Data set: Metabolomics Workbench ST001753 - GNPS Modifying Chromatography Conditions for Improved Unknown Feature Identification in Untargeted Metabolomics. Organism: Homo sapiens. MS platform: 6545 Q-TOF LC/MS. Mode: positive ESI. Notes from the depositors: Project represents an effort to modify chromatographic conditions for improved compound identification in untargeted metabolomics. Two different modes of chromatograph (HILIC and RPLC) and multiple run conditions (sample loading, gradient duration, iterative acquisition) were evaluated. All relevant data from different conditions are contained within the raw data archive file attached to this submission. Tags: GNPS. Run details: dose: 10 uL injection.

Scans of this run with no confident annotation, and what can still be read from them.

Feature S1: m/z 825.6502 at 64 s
above 50% of base peak: 184.0730 [C5H15NO4P+] | 15-50%: 825.6539 [C47H90N2O7P+ precursor]	808.5830	807.5701 | 4-15%: 185.0761
Best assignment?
Composition C47H90N2O7P+; not identified further. A better scan would help confirm this.

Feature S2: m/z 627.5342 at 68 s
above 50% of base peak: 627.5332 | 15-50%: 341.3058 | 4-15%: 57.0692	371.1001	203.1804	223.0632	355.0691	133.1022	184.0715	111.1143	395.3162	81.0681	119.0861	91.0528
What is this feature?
Fragments with one fitting formula: 133.1022 C10H13+, 119.0861 C9H11+, 57.0692 C4H9+.

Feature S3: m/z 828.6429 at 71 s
above 50% of base peak: 184.0735 [C5H15NO4P+] | 15-50%: 810.5977 | 4-15%: 792.5586	770.4865	770.5713 [C43H81NO8P+ loss of C4H10]	810.6846	645.4875 [C36H70O7P+]	811.5981
Identity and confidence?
Best ion formula, uncertain: C47H91NO8P+.

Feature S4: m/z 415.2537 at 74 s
above 50% of base peak: 45.0343 [C2H5O+]	89.0599 [C4H9O2+]	119.0851 [C9H11+] | 15-50%: 133.0858 [C6H13O3+] | 4-15%: 135.0796 [C9H11O+]	338.2937	151.0977	131.0684	241.1938	120.0879	126.0205	311.2758	210.1852	283.1784
Identity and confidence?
[M+H]+ of C18H38O10; a weak lead is Nonaethylene glycol, OCCOCCOCCOCCOCCOCCOCCOCCOCCO or something close to it.
Chance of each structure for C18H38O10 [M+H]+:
Nonaethylene glycol, OCCOCCOCCOCCOCCOCCOCCOCCOCCO 0.34
other 0.66

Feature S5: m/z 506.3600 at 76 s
above 50% of base peak: 506.3629 [C26H53NO6P+ precursor]	104.1059 [C5H14NO+]	72.0799 [C4H10N+] | 15-50%: 164.1063 [C10H14NO+]	71.0850 [C5H11+]	60.0795 [C3H10N+]	250.2516 [C17H32N+]	352.1474	263.1601	123.1118 | 4-15%: 283.1458	445.3648	489.2022	431.2549
Annotation?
C26H53NO6P+; most likely C26H52NO6P as [M+H]+. No structure assigned.

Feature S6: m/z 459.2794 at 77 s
above 50% of base peak: 89.0598 [C4H9O2+ (*CCOCCO)]	45.0452	45.0343 [C2H5O+] | 15-50%: 133.0858 [C6H13O3+ (*CCOCCOCCO)] | 4-15%: 415.2097	129.0561	120.0873	95.9962	59.0586	72.0882	231.1358	314.1904	386.2683	181.1156
Best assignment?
[M+H]+ of C20H42O11, probably decaethylene glycol, OCCOCCOCCOCCOCCOCCOCCOCCOCCOCCO. A better scan would help confirm this.
Chance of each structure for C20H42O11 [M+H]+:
decaethylene glycol, OCCOCCOCCOCCOCCOCCOCCOCCOCCOCCO 0.74
other 0.26

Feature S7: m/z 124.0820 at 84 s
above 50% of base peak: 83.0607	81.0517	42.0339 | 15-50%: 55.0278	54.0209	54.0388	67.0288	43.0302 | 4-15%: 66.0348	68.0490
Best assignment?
No annotation.

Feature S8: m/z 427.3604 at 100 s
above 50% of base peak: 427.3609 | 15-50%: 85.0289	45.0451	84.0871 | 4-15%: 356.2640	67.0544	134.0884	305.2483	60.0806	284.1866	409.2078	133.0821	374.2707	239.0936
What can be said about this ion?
Best ion formula, uncertain: C25H48NO4+. What was isolated is the M+1 isotope of that ion.
